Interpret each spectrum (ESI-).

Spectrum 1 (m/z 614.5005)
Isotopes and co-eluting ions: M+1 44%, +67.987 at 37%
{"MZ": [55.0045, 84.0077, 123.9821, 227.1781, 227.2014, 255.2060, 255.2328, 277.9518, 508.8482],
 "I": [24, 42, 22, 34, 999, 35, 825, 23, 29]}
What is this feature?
Best ion formula, uncertain: C35H68NO7-. (p = 0.81). Retention 851 s. Collision energy 21.5.
Peak formulas, by exact mass: m/z 227.2014 C14H27O2-; m/z 255.2328 C16H31O2-

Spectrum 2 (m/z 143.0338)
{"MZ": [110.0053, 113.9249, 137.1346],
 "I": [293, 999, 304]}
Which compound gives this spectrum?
Likely inorganic or metal-containing ion. This scan alone may not settle the call. (p = 0.78) The spectrum may be mixed. Retention 844 s. Collision energy 21.5.

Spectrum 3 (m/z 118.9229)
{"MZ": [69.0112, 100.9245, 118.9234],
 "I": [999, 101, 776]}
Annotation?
Likely inorganic or metal-containing ion. This scan alone may not settle the call. (p = 0.78) The spectrum may be mixed. Retention 849 s. Collision energy 21.5.

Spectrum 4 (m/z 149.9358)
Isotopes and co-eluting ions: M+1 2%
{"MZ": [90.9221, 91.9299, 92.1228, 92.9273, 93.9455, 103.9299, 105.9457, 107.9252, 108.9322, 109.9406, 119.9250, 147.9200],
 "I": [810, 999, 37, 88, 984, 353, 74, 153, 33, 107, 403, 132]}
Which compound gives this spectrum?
Likely inorganic or metal-containing ion. (p = 0.80). Retention 847 s. Collision energy 21.5.

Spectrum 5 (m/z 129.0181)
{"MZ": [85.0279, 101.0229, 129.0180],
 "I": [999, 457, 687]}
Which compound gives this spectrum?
Ion C5H5O4-, likely [M-H]- of C5H6O4; structure open. The spectrum may be mixed. Retention 852 s. Collision energy 21.5.

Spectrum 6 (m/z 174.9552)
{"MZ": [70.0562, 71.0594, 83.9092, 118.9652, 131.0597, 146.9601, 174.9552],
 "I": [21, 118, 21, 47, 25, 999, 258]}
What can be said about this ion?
Likely inorganic or metal-containing ion. (p = 0.65). Retention 850 s. Collision energy 21.5.

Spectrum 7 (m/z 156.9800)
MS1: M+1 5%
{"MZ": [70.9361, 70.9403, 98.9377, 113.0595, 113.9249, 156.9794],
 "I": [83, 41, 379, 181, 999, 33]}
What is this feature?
Likely inorganic or metal-containing ion. (p = 0.80). Retention 847 s. Collision energy 21.5.

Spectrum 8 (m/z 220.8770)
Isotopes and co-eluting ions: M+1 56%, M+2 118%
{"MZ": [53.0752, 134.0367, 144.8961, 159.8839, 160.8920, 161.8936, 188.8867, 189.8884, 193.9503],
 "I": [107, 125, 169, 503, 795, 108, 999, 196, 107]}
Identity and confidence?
Likely inorganic or metal-containing ion. (p = 0.80). Retention 846 s. Collision energy 21.5.

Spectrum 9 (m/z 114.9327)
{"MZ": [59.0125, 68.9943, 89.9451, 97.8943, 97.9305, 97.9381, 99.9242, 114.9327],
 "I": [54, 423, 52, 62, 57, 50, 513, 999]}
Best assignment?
Likely inorganic or metal-containing ion. This scan alone may not settle the call. (p = 0.78) The spectrum may be mixed. Retention 845 s. Collision energy 21.5.

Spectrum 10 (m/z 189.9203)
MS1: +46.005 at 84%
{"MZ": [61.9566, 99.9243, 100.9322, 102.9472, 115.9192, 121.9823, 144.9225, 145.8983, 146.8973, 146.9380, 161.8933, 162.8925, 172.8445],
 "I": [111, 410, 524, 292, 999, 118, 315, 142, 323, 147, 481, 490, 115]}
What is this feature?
Likely inorganic or metal-containing ion. (p = 0.80). Retention 852 s. Collision energy 21.5.

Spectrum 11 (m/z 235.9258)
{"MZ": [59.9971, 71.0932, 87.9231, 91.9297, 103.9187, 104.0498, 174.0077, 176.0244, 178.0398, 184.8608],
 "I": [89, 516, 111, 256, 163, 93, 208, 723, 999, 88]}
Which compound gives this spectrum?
Likely inorganic or metal-containing ion. This scan alone may not settle the call. (p = 0.78) The spectrum may be mixed. Retention 852 s. Collision energy 21.5.

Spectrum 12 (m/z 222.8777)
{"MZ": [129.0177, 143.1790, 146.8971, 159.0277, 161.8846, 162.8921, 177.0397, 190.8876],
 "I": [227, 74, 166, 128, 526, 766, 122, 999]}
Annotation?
Likely inorganic or metal-containing ion. (p = 0.80). Retention 847 s. Collision energy 21.5.

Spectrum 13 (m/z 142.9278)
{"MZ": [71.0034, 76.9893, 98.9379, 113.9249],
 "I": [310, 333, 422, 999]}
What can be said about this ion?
Likely inorganic or metal-containing ion. This scan alone may not settle the call. (p = 0.78) The spectrum may be mixed. Retention 844 s. Collision energy 21.5.

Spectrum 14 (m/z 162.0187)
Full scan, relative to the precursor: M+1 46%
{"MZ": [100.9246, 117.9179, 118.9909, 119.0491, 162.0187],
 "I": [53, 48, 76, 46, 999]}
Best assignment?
Likely inorganic or metal-containing ion. This scan alone may not settle the call. (p = 0.78). Retention 848 s. Collision energy 21.5.

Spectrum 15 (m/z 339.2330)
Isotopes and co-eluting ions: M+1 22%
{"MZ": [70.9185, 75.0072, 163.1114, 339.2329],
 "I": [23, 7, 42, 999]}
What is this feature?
Best ion formula, uncertain: C23H31O2-. Retention 850 s. Collision energy 21.5.

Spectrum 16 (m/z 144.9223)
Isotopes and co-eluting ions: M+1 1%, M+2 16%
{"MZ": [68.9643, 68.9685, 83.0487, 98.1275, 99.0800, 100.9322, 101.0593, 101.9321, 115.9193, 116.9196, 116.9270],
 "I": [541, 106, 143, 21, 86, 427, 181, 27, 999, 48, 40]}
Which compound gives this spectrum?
Likely inorganic or metal-containing ion. (p = 0.80). Retention 844 s. Collision energy 21.5.

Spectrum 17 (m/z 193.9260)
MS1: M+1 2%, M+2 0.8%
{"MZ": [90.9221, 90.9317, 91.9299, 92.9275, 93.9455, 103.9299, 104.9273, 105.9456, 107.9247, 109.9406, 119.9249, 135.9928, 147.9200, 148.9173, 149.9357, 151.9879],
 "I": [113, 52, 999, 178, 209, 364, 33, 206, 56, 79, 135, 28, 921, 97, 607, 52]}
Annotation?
Likely inorganic or metal-containing ion. (p = 0.80). Retention 848 s. Collision energy 21.5.

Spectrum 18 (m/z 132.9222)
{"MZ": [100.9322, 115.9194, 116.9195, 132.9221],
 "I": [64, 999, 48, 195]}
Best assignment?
Likely inorganic or metal-containing ion. (p = 0.80). Retention 845 s. Collision energy 21.5.

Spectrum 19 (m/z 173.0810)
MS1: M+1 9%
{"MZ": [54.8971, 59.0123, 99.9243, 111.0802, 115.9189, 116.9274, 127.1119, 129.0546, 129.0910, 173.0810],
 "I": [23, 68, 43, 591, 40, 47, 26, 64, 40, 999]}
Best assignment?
Likely inorganic or metal-containing ion. This scan alone may not settle the call. (p = 0.78). Retention 849 s. Collision energy 21.5.

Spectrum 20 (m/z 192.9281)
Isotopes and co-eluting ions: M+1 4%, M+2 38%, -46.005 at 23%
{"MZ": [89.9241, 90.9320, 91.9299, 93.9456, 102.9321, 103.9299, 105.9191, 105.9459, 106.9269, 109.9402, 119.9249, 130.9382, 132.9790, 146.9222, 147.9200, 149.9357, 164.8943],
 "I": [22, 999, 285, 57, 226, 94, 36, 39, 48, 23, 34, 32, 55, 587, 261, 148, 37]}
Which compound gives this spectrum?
Likely inorganic or metal-containing ion. (p = 0.80). Retention 848 s. Collision energy 21.5.

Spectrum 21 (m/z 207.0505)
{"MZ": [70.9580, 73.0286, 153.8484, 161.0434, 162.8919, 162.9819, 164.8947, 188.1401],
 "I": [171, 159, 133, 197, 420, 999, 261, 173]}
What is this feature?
Likely inorganic or metal-containing ion. (p = 0.80) The spectrum may be mixed. Retention 849 s. Collision energy 21.5.

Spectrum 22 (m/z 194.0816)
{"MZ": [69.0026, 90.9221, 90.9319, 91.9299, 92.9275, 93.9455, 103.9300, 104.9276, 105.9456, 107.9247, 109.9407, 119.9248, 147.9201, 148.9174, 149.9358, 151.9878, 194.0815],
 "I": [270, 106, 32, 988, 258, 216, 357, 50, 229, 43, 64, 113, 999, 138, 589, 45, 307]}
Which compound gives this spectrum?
Likely inorganic or metal-containing ion. (p = 0.80) The spectrum may be mixed. Retention 851 s. Collision energy 21.5.

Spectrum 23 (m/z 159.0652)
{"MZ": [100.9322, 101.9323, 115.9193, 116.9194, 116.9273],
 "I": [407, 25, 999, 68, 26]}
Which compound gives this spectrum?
Likely inorganic or metal-containing ion. (p = 0.80) The spectrum may be mixed. Retention 850 s. Collision energy 21.5.

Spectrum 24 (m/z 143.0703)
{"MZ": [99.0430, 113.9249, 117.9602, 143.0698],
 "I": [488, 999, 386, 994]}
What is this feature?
Likely inorganic or metal-containing ion. This scan alone may not settle the call. (p = 0.78) The spectrum may be mixed. Retention 851 s. Collision energy 21.5.

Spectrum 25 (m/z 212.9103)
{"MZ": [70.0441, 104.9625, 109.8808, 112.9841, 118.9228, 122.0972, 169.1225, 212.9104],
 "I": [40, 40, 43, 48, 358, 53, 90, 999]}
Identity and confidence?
Likely inorganic or metal-containing ion. This scan alone may not settle the call. (p = 0.78). Retention 848 s. Collision energy 21.5.

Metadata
Sample origin: Solanum lycopersicum
Instrument: Thermo Q Exactive Plus Orbitrap
Method: C30 reversed phase, negative mode
Strain: Moneymaker
Material: roots
Treatment: hypoxia (48 h waterlogging)
Extract: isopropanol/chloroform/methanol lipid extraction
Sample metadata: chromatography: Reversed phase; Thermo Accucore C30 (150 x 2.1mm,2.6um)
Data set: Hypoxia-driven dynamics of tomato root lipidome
